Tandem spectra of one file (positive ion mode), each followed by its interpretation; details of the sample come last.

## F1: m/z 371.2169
Mz=97.1010 height=313 annotation=C7H13+, Mz=101.0596 height=168 annotation=C5H9O2+, Mz=109.0283 height=402 annotation=C6H5O2+, Mz=111.0439 height=152 annotation=C6H7O2+, Mz=129.0544 height=272 annotation=C6H9O3+, Mz=137.0230 height=140 annotation=C7H5O3+, Mz=147.0649 height=345 annotation=C6H11O4+, Mz=165.0907 height=156 annotation=C10H13O2+, Mz=183.1011 height=127 annotation=C10H15O3+, Mz=201.1118 height=999 annotation=C10H17O4+
Result: Best ion formula, uncertain: C18H31N2O6+. This ion alone may not settle the call. It comes off at 0.6 min.

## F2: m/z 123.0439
Mz=67.0543 height=250 annotation=C5H7+, Mz=79.0541 height=742 annotation=C6H7+, Mz=81.0697 height=95, Mz=95.0490 height=441 annotation=C6H7O+, Mz=95.0854 height=69, Mz=96.0442 height=61, Mz=105.0336 height=122 annotation=C7H5O+, Mz=105.0697 height=999, Mz=106.0730 height=177, Mz=123.0439 height=618 annotation=C7H7O2+ (precursor)
Result: Best ion formula, uncertain: C7H7O2+. It comes off at 0.6 min.

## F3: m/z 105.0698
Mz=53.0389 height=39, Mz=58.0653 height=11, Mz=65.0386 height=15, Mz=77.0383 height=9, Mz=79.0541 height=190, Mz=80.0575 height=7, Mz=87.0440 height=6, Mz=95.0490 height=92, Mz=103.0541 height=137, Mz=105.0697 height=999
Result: Ion formula C8H9+; adduct and structure open. It comes off at 0.6 min.

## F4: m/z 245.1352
Mz=111.0803 height=116, Mz=136.0616 height=75 annotation=C5H6N5+, Mz=151.0724 height=999, Mz=163.0723 height=154 annotation=C6H7N6+, Mz=165.0880 height=543 annotation=C6H9N6+, Mz=181.0830 height=150 annotation=C6H9N6O+, Mz=195.0986 height=482 annotation=C7H11N6O+, Mz=212.0703 height=66, Mz=213.1088 height=154 annotation=C7H13N6O2+, Mz=227.1245 height=107 annotation=C8H15N6O2+
Result: Best ion formula, uncertain: C8H17N6O3+. It comes off at 0.6 min.
Possible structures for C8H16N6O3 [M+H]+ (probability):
COCNc1nc(NCO)nc(NCOC)n1 0.30
COCN(COC)c1nc(N)nc(NCO)n1 0.18
none of these 0.52

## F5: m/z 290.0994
Mz=81.0334 height=129 annotation=C5H5O+, Mz=93.0697 height=41 annotation=C7H9+, Mz=95.0854 height=114 annotation=C7H11+, Mz=109.0282 height=792 annotation=C6H5O2+, Mz=136.0616 height=999, Mz=137.0231 height=189 annotation=C7H5O3+, Mz=155.0335 height=39, Mz=240.1590 height=39, Mz=258.1695 height=105, Mz=290.0996 height=774 annotation=C13H17NNaO5+ (precursor)
Result: Best ion formula, uncertain: C13H17NNaO5+. This ion alone may not settle the call. It comes off at 0.6 min.

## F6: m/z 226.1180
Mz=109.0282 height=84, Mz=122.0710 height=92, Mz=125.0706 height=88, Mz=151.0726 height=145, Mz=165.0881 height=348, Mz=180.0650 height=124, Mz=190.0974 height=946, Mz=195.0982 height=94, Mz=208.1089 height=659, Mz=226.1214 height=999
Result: Losses from the precursor: 2 H2O to 190.0974. Fragments with one fitting formula: 125.0706 C6H9N2O+, 122.0710 C6H8N3+, 109.0282 C6H5O2+. It comes off at 0.6 min.

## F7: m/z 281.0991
Mz=109.0282 height=30 annotation=C6H5O2+, Mz=136.0757 height=24, Mz=137.0231 height=37 annotation=C7H5O3+, Mz=155.0335 height=18, Mz=223.0574 height=24, Mz=239.0885 height=158 annotation=C10H16NaO5+, Mz=240.0920 height=29, Mz=241.0697 height=34, Mz=241.1041 height=719, Mz=281.0988 height=999 annotation=C12H18NaO6+ (precursor)
Result: Best ion formula, uncertain: C12H18NaO6+. It comes off at 0.6 min.

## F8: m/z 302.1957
Mz=62.0602 height=69 annotation=C2H8NO+, Mz=81.0698 height=55 annotation=C6H9+, Mz=102.0912 height=999 annotation=C5H12NO+, Mz=109.0283 height=30, Mz=123.1166 height=281 annotation=C9H15+, Mz=128.1066 height=39, Mz=136.0616 height=44, Mz=202.1068 height=48 annotation=C9H16NO4+, Mz=261.0746 height=40, Mz=302.1954 height=924 annotation=C15H28NO5+ (precursor)
Result: [M+H]+ of C15H27NO5; best candidate, uncertain: CC1(C)CC(OC(=O)CCC(=O)O)CC(C)(C)N1CCO. It comes off at 0.6 min.
Possible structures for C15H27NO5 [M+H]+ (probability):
CC1(C)CC(OC(=O)CCC(=O)O)CC(C)(C)N1CCO 0.62
CC1(C)CC(O)CC(C)(C)N1CCOC(=O)CCC(=O)O 0.05
CCON1C(C)(C)CC(OC(=O)CCC(=O)O)CC1(C)C 0.04
CC(O)N1C(C)(C)CC(OC(=O)CCC(=O)O)CC1(C)C 0.03
none of these 0.26

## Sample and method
Organism or sample type: Alternaria
Instrument: Q Exactive
This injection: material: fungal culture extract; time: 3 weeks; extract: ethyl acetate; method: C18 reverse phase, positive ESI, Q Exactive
Project: Chemical and Genetic Fungal Diversity
Keywords: LCMS, ALTERNARIA
